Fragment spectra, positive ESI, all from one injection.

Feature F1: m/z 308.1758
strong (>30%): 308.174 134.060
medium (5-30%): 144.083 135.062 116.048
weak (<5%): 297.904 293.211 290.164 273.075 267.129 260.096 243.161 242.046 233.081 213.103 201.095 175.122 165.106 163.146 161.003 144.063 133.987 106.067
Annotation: Ion C19H22N3O+, likely [M+H]+ of C19H21N3O; structure open. A better scan would help confirm this. (p = 0.85). RT 311 s.
Assigned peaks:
- m/z 116.048 C8H6N+
- m/z 134.060 C8H8NO+
- m/z 308.174 precursor
Structure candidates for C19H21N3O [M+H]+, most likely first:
- Evodiamide, CNc1ccccc1C(=O)N(C)CCc1c[nH]c2ccccc12 16%
- none of these 84%

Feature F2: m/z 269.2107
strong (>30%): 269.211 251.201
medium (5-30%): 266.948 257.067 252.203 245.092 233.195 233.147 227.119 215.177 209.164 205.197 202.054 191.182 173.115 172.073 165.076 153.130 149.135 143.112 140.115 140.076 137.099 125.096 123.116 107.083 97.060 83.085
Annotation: Tentative composition C16H29O3+. RT 311 s.

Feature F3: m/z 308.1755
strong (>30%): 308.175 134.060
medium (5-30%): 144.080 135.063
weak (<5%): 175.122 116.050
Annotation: Likely Evodiamide, CNc1ccccc1C(=O)N(C)CCc1c[nH]c2ccccc12 (C19H21N3O, [M+H]+). (p = 0.74). RT 312 s.
Assigned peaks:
- m/z 134.060 C8H8NO+
- m/z 144.080 C10H10N+
- m/z 308.175 precursor
Structure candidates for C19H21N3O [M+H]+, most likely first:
- Evodiamide, CNc1ccccc1C(=O)N(C)CCc1c[nH]c2ccccc12 74%
- none of these 26%

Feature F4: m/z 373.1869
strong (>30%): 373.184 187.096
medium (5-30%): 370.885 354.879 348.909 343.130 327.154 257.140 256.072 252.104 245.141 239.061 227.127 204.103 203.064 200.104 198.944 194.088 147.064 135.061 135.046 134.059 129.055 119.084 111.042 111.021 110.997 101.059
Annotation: The ion is C18H29O8+. A better scan would help confirm this. RT 313 s.

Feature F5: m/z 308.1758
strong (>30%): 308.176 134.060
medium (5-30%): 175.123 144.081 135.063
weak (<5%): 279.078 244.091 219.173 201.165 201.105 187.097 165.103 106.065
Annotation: Likely Evodiamide, CNc1ccccc1C(=O)N(C)CCc1c[nH]c2ccccc12 (C19H21N3O, [M+H]+). (p = 0.72). RT 314 s.
Assigned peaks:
- m/z 134.060 C8H8NO+
- m/z 144.081 C10H10N+
- m/z 165.103 C9H13N2O+
- m/z 175.123 C11H15N2+
- m/z 308.176 precursor
Structure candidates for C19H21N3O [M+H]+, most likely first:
- Evodiamide, CNc1ccccc1C(=O)N(C)CCc1c[nH]c2ccccc12 72%
- none of these 28%

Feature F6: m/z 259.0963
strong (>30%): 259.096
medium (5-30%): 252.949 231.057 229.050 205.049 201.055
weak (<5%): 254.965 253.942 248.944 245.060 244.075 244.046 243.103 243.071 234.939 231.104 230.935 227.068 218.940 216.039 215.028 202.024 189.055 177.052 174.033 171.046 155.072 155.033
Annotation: The ion is C15H15O4+. RT 315 s.

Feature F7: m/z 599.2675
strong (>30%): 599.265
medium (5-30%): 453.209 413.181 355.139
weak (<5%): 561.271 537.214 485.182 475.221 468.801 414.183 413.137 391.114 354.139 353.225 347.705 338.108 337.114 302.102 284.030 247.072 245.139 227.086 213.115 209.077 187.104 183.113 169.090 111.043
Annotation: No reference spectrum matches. Formula: undetermined. Neutral losses: C6H10O4 to 453.209. RT 317 s.

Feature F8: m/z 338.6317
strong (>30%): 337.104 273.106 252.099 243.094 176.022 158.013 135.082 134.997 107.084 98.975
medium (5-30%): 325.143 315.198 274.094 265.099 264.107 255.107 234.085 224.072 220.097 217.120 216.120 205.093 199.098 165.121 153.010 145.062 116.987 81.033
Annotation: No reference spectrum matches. Formula: undetermined. RT 319 s.

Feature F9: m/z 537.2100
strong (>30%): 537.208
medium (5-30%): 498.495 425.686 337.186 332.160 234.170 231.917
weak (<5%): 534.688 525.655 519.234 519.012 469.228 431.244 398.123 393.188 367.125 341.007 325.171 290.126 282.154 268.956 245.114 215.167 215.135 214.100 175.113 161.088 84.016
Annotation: The ion is C30H33O9+. A better scan would help confirm this. RT 319 s.

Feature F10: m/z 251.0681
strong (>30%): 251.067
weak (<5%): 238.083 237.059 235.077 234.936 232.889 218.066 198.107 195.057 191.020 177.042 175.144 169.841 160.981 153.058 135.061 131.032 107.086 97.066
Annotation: The ion is C14H12NaO3+. This ion alone may not settle the call. RT 321 s.

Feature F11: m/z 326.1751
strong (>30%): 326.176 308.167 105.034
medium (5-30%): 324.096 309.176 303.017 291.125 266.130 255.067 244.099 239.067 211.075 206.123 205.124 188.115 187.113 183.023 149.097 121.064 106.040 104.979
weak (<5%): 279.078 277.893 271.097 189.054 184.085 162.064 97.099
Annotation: Ion C20H24NO3+, likely [M+H]+ of C20H23NO3; structure open. (p = 0.87). RT 321 s.
Assigned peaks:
- m/z 105.034 C7H5O+
- m/z 121.064 C8H9O+
- m/z 149.097 C10H13O+
- m/z 187.113 C13H15O+
- m/z 189.054 C11H9O3+
- m/z 211.075 C14H11O2+
- m/z 244.099 C14H14NO3+ (loss of C6H10)
- m/z 308.167 C20H22NO2+ (loss of H2O)
- m/z 326.176 precursor

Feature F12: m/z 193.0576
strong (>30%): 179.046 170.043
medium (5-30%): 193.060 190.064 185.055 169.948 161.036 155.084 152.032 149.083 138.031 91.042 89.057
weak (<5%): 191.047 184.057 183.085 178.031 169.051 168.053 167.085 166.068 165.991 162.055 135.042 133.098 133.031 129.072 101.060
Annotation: Reads as calcium adduct ion (CaC6H17O2S+). (p = 0.65). RT 321 s.

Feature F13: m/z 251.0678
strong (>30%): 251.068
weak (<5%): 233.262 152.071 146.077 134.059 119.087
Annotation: The ion is C14H12NaO3+. This ion alone may not settle the call. RT 322 s.

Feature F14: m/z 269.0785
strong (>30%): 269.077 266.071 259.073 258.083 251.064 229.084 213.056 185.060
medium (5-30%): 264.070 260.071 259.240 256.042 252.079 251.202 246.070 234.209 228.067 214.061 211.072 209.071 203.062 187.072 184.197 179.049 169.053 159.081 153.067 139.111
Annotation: Tentative composition C14H14NaO4+. A better scan would help confirm this. Much of the strong signal is not assigned to this ion. RT 325 s.

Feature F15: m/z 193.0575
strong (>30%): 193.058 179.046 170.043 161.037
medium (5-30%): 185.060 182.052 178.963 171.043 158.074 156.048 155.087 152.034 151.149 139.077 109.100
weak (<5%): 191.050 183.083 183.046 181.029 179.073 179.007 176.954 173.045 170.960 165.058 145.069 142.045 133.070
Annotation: Reads as calcium adduct ion (CaC6H17O2S+). (p = 0.65). RT 325 s.

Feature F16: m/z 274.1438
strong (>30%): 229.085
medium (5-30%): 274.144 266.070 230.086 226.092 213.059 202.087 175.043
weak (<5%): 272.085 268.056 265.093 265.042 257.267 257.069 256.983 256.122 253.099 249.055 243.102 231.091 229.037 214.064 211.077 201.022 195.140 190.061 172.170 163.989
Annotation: The ion is C16H20NO3+. A better scan would help confirm this. (p = 0.97). RT 325 s.
Assigned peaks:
- m/z 202.087 C12H12NO2+ (loss of C4H8O)
- m/z 229.085 C14H13O3+ (loss of C2H7N)
- m/z 274.144 precursor

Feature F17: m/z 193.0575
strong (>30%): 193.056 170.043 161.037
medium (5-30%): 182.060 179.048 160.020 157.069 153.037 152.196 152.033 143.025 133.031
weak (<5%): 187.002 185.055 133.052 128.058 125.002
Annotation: Reads as calcium adduct ion (CaC6H17O2S+). (p = 0.59). RT 327 s.

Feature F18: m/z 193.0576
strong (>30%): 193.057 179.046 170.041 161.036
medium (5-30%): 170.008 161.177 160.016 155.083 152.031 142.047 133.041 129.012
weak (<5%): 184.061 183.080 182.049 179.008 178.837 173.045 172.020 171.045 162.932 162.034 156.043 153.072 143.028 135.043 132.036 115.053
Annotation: Reads as calcium adduct ion (CaC6H17O2S+). (p = 0.65). RT 329 s.

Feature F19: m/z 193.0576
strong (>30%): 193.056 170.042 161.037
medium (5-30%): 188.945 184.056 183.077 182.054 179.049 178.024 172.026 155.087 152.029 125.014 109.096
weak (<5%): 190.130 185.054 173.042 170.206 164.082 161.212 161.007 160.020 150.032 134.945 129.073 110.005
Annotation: Reads as calcium adduct ion (CaC6H17O2S+). (p = 0.59). RT 331 s.

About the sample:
Organism or sample type: Citrus sinensis
MS platform: maXis 4G
Preparation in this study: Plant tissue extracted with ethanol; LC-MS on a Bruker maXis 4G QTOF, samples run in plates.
Sample metadata: genotype: rootstock: Swingle; hlb disease rating: 3; strain: Valencia; material: Leaf
Dataset: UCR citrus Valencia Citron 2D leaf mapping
